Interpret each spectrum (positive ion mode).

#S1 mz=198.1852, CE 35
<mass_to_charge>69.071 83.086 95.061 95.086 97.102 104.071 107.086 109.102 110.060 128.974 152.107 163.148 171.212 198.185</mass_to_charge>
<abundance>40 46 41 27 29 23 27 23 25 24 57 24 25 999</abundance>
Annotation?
Ion formula probably C12H24NO+. The spectrum may be mixed. Retention time: 378 s.
Fragment ions: m/z 198.185 C12H24NO+ precursor; m/z 163.148 C12H19+ (loss of H2O + NH3); m/z 109.102 C8H13+ (loss of C4H11NO); m/z 107.086 C8H11+ (loss of C4H13NO); m/z 97.102 C7H13+; m/z 95.086 C7H11+; m/z 83.086 C6H11+; m/z 69.071 C5H9+

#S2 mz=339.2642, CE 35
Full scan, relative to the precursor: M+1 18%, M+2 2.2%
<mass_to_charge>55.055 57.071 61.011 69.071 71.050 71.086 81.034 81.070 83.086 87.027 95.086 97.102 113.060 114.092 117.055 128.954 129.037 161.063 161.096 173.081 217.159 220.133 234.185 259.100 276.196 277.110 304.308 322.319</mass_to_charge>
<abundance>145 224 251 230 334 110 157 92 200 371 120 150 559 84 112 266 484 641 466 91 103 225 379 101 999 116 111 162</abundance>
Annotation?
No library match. No formula scored well. Fragments with one fitting formula: 161.096 C11H13O+, 117.055 C5H9O3+, 114.092 C6H12NO+, 113.060 C6H9O2+, 97.102 C7H13+, 95.086 C7H11+, 83.086 C6H11+, 81.070 C6H9+, 71.086 C5H11+. Retention time: 380 s.

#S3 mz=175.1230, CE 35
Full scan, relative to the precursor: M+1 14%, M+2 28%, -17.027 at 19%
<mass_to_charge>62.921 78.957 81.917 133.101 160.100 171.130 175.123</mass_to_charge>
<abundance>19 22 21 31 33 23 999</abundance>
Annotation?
Ion formula probably C11H15N2+. This scan alone may not settle the call. Retention time: 389 s.

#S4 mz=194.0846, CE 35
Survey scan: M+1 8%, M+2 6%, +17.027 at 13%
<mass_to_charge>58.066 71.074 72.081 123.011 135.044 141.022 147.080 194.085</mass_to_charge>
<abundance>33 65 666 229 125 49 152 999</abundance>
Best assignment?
Ion formula probably C7H16NO3S+. Retention time: 381 s.
Fragment ions: m/z 194.085 C7H16NO3S+ precursor; m/z 123.011 C3H7O3S+ (loss of C4H9N); m/z 72.081 C4H10N+; m/z 58.066 C3H8N+

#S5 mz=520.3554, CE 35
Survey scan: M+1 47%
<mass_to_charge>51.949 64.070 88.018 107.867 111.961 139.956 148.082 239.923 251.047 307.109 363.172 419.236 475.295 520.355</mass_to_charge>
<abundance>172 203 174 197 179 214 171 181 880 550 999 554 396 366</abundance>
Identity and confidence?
Ion C30H51NO4P+, likely [M+NH4]+ of C30H47O4P; structure open. Retention time: 376 s.

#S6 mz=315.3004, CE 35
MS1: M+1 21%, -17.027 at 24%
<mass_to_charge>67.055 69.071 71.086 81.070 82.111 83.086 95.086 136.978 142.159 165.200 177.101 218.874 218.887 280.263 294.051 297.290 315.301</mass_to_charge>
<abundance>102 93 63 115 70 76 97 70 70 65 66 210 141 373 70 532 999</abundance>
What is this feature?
The ion is C18H39N2O2+. Retention time: 383 s.

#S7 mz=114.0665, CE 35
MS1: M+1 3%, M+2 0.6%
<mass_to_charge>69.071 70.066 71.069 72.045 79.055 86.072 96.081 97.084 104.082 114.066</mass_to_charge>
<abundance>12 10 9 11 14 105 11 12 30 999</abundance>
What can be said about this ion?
[M+H]+ of C4H7N3O; a weak lead is Creatinine, CN1CC(=O)NC1=N or something close to it. Retention time: 379 s.
Fragment ions: m/z 114.066 C4H8N3O+ precursor; m/z 86.072 C3H8N3+ (loss of CO); m/z 72.045 C3H6NO+ (loss of CH2N2)
Possible structures (probability): Creatinine, CN1CC(=O)NC1=N as [M+H]+, p=26%; Creatine, CN(CC(=O)O)C(=N)N as [M+H-H2O]+, p=7%; not listed, p=67%

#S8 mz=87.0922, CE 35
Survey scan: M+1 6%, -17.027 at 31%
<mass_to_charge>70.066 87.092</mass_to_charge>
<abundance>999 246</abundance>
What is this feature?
Ion C4H11N2+, likely [M+H]+ of C4H10N2; structure open. Retention time: 387 s.
Fragment ions: m/z 87.092 C4H11N2+ precursor; m/z 70.066 C4H8N+ (loss of NH3)
Possible structures for C4H10N2 [M+H]+ (probability): 2-methylprop-1-ene-1,1-diamine, CC(C)=C(N)N, p=11%; 1-imino-2-methylpropan-2-amine, CC(C)(N)C=N, p=4%; but-3-ene-1,1-diamine, C=CCC(N)N, p=4%; 2-(methylideneamino)propan-2-amine, C=NC(C)(C)N, p=4%; pyrrolidin-3-amine, NC1CCNC1, p=3%; not listed, p=74%

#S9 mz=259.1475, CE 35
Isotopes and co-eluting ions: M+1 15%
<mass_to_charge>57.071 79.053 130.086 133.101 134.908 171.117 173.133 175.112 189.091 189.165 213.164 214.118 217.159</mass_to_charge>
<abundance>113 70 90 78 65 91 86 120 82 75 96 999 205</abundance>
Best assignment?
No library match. No formula scored well. Fragments with one fitting formula: 171.117 C13H15+, 133.101 C10H13+, 130.086 C6H12NO2+. Retention time: 376 s.

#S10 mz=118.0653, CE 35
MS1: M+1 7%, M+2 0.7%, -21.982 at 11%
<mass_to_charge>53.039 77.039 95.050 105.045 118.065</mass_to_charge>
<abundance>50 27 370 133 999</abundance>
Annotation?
Ion formula probably C8H8N+. Retention time: 384 s.

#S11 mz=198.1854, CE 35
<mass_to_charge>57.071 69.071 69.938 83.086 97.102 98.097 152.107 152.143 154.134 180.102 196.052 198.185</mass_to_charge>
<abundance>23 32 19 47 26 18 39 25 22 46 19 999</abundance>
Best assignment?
Ion C12H24NO+, likely [M+H]+ of C12H23NO; structure open. The spectrum may be mixed. Retention time: 392 s.
Fragment ions: m/z 198.185 C12H24NO+ precursor; m/z 152.143 C10H18N+ (loss of C2H6O); m/z 98.097 C6H12N+; m/z 97.102 C7H13+; m/z 83.086 C6H11+; m/z 69.071 C5H9+; m/z 57.071 C4H9+
Possible structures for C12H23NO [M+H]+ (probability): Azacyclotridecan-2-one, O=C1CCCCCCCCCCCN1, p=18%; not listed, p=82%

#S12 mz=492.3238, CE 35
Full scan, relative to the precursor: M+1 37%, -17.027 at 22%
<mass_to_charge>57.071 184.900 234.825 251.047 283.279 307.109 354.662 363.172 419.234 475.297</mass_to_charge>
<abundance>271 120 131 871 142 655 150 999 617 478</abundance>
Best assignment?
Ion C28H47NO4P+, likely [M+NH4]+ of C28H43O4P; structure open. Retention time: 378 s.

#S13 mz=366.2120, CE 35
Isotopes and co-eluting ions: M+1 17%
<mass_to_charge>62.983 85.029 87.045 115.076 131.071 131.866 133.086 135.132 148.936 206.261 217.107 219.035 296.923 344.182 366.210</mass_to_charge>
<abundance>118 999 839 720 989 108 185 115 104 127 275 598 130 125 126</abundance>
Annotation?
Ion C16H32NO8+, likely [M+NH4]+ of C16H28O8; structure open. Retention time: 379 s.
Fragment ions: m/z 366.210 C16H32NO8+ precursor; m/z 217.107 C10H17O5+; m/z 133.086 C6H13O3+; m/z 131.071 C6H11O3+; m/z 115.076 C6H11O2+; m/z 87.045 C4H7O2+; m/z 85.029 C4H5O2+

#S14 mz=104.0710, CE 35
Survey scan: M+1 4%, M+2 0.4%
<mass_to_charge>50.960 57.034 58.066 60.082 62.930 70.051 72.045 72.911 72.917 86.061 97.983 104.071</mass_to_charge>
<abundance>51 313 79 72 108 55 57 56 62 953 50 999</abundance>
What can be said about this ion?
Likely 3-aminoisobutanoic acid, CC(CN)C(=O)O (C4H9NO2, [M+H]+). Retention time: 381 s.
Fragment ions: m/z 104.071 C4H10NO2+ precursor; m/z 86.061 C4H8NO+ (loss of H2O); m/z 72.045 C3H6NO+ (loss of CH4O); m/z 60.082 C3H10N+ (loss of CO2); m/z 58.066 C3H8N+ (loss of CH2O2); m/z 57.034 C3H5O+ (loss of CH5NO)
Possible structures for C4H9NO2 [M+H]+ (probability): 3-aminoisobutanoic acid, CC(CN)C(=O)O, p=77%; not listed, p=23%

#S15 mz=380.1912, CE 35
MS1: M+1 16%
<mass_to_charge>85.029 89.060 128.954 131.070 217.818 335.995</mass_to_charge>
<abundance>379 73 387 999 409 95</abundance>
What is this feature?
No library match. No formula scored well. Fragments with one fitting formula: 131.070 C6H11O3+, 89.060 C4H9O2+, 85.029 C4H5O2+. Retention time: 380 s.

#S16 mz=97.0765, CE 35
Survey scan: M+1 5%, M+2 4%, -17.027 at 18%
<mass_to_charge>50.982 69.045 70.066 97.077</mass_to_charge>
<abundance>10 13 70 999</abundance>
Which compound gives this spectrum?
Ion formula probably C5H9N2+. Retention time: 386 s.
Fragment ions: m/z 97.077 C5H9N2+ precursor; m/z 70.066 C4H8N+ (loss of HCN); m/z 69.045 C3H5N2+ (loss of C2H4)
Possible structures for C5H8N2 [M+H]+ (probability): 2-(2-methylaziridin-1-yl)acetonitrile, CC1CN1CC#N, p=19%; not listed, p=81%

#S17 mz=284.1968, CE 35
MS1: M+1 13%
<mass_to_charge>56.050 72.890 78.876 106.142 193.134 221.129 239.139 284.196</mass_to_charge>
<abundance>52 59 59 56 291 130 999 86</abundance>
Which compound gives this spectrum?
Ion formula probably C14H26N3O3+. Retention time: 377 s.
Fragment ions: m/z 284.196 C14H26N3O3+ precursor; m/z 239.139 C12H19N2O3+ (loss of C2H7N); m/z 221.129 C12H17N2O2+ (loss of C2H9NO); m/z 193.134 C11H17N2O+ (loss of C3H9NO2); m/z 56.050 C3H6N+

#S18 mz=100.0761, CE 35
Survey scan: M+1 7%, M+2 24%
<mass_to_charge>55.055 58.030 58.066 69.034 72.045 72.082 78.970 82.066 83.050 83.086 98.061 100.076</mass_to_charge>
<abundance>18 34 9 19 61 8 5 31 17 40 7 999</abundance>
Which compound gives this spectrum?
Ion C5H10NO+, likely [M+H]+ of C5H9NO; structure open. Retention time: 384 s.
Fragment ions: m/z 100.076 C5H10NO+ precursor; m/z 83.050 C5H7O+ (loss of NH3); m/z 82.066 C5H8N+ (loss of H2O); m/z 72.082 C4H10N+ (loss of CO); m/z 72.045 C3H6NO+ (loss of C2H4); m/z 69.034 C4H5O+ (loss of CH5N); m/z 58.066 C3H8N+ (loss of C2H2O); m/z 58.030 C2H4NO+ (loss of C3H6); m/z 55.055 C4H7+ (loss of CH3NO)
Possible structures for C5H9NO [M+H]+ (probability): Butyl isocyanate, CCCCN=C=O, p=16%; 4-ethylazetidin-2-one, CCC1CC(=O)N1, p=7%; not listed, p=77%

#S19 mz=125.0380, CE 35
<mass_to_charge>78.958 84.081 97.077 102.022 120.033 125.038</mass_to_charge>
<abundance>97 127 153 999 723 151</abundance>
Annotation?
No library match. No formula scored well. Retention time: 390 s.

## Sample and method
MS platform: Q Exactive
Run type: standard
Material: standard mix of compounds in water
Method: HILIC positive mode DDA
Run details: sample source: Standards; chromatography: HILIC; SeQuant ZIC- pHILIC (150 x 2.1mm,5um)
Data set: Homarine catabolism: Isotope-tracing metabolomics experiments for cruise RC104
